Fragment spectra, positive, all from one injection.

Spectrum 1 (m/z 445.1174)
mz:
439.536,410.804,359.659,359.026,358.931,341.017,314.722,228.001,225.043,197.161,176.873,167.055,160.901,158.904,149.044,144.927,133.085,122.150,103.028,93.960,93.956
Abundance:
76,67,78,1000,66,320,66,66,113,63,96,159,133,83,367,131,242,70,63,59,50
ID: Likely siloxane background ion. This scan alone may not settle the call. Confidence 0.93. tR 3.7 min.

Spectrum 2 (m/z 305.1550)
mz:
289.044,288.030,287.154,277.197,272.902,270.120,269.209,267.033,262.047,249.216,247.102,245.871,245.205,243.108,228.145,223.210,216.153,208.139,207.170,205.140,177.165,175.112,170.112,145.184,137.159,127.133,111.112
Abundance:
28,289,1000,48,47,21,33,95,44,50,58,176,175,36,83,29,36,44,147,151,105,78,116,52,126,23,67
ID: Ion formula probably C12H26NaO7+. Another ion of the same compound would help confirm this. Much of the strong signal is not assigned to this ion. tR 3.8 min.

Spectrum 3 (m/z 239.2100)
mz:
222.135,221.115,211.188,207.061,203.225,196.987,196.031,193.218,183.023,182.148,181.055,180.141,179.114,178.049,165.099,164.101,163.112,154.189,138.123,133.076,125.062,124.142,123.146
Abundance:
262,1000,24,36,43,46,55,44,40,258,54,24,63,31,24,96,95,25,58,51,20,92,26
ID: Composition C14H27N2O+; not identified further. This scan alone may not settle the call. Much of the strong signal is not assigned to this ion. tR 5.8 min.

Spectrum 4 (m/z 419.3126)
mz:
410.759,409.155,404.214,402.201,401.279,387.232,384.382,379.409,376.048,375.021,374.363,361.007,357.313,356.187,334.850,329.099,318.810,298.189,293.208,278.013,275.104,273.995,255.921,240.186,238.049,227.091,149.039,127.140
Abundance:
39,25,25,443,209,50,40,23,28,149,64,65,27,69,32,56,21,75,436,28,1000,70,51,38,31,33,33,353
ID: Ion formula probably C26H43O4+. Much of the strong signal is not assigned to this ion. tR 4.3 min.

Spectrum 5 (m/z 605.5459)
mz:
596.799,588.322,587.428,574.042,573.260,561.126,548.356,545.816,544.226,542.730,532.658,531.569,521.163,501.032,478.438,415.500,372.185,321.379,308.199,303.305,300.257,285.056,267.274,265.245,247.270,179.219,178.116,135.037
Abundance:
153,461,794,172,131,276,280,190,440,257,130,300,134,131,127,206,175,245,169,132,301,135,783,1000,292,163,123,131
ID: Ion formula probably C39H73O4+. tR 5.6 min.

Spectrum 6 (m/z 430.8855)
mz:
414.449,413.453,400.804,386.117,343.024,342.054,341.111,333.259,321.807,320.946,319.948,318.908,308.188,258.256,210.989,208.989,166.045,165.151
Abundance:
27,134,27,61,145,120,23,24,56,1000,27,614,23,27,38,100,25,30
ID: Likely inorganic or metal-containing ion. This scan alone may not settle the call. Confidence 0.78. tR 4.8 min.

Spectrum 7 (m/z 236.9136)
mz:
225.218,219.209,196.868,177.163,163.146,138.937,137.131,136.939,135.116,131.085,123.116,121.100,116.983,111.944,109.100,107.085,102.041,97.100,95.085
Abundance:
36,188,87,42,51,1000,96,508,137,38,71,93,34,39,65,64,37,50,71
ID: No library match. No formula scored well. Mass differences fit H3PO4 to 138.937. tR 3.4 min.

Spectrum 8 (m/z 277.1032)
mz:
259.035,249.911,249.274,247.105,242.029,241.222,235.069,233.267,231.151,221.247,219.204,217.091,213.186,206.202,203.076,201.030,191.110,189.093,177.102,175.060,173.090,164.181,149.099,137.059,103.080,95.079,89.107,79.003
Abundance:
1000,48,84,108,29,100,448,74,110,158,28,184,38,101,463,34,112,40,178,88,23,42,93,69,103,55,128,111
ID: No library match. No formula scored well. By mass alone: 137.059 C8H9O2+, 89.107 C4H13N2+. tR 3.6 min.

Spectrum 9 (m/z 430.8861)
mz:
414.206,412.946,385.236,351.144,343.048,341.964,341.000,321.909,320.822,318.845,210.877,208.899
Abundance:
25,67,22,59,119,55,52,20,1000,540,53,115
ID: Likely inorganic or metal-containing ion. This scan alone may not settle the call. Confidence 0.78. tR 3.6 min.

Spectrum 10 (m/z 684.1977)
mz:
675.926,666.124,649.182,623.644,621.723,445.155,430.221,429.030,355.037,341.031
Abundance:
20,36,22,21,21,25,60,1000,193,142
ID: Likely siloxane background ion. This scan alone may not settle the call. Confidence 0.93. tR 5.1 min.

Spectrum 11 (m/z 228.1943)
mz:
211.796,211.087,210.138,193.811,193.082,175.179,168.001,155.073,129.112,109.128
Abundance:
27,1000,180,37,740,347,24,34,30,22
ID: Ion formula probably C13H26NO2+. This scan alone may not settle the call. Much of the strong signal is not assigned to this ion. tR 5.8 min.

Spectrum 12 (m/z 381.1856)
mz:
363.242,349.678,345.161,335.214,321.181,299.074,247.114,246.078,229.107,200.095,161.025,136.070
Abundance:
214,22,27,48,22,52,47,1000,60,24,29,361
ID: Composition C16H25N6O5+; not identified further. This scan alone may not settle the call. tR 3.8 min.

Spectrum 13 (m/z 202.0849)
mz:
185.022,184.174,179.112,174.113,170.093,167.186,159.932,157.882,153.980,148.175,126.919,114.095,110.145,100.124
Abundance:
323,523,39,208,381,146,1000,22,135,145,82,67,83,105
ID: Composition C12H12NO2+; not identified further. This scan alone may not settle the call. Much of the strong signal is not assigned to this ion. tR 4.5 min.

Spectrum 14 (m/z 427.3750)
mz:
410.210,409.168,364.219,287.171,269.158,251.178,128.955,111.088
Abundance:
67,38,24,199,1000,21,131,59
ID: Composition C26H51O4+; not identified further. This scan alone may not settle the call. Much of the strong signal is not assigned to this ion. tR 5.0 min.

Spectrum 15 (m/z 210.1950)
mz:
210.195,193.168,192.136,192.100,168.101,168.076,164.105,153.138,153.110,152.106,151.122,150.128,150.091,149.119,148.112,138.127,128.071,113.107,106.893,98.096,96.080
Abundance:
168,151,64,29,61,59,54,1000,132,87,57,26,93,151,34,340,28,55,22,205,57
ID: Assigned ions: 153.138 C9H17N2+, 138.127 C9H16N+. Likely formula C12H23N3 ([M+H]+, ion C12H24N3+). Confidence 0.84. tR 5.9 min.

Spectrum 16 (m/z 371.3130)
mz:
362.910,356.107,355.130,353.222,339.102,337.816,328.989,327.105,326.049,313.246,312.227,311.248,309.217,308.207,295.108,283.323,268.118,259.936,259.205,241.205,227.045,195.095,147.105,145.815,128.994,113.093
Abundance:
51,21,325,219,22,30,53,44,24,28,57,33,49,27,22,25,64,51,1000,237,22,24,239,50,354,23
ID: Composition C22H43O4+; not identified further. This scan alone may not settle the call. Much of the strong signal is not assigned to this ion. tR 5.0 min.

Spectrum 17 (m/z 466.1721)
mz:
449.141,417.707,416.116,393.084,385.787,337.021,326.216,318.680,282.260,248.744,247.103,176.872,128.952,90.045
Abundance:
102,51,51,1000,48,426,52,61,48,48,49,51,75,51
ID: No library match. Formula candidates: C19H34NO8P2+, score 0.09. tR 6.0 min.

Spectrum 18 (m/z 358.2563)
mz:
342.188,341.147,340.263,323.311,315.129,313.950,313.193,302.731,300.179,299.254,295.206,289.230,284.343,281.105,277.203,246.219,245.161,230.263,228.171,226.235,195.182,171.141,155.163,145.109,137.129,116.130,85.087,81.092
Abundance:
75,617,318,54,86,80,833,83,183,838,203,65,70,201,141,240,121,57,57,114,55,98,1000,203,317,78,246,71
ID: Composition C19H36NO5+; not identified further. This scan alone may not settle the call. Much of the strong signal is not assigned to this ion. tR 5.4 min.

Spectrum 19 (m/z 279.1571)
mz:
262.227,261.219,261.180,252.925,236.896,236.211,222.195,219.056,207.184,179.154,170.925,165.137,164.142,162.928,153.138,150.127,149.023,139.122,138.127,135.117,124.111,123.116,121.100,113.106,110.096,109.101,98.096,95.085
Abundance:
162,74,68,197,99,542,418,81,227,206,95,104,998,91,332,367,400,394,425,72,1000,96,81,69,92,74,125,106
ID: Ion formula probably C16H23O4+. tR 6.0 min.

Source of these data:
Organism or sample type: Mus musculus
Method: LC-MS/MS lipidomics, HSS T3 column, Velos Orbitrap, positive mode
Material: lung
Strain: C57BL/6J
Title: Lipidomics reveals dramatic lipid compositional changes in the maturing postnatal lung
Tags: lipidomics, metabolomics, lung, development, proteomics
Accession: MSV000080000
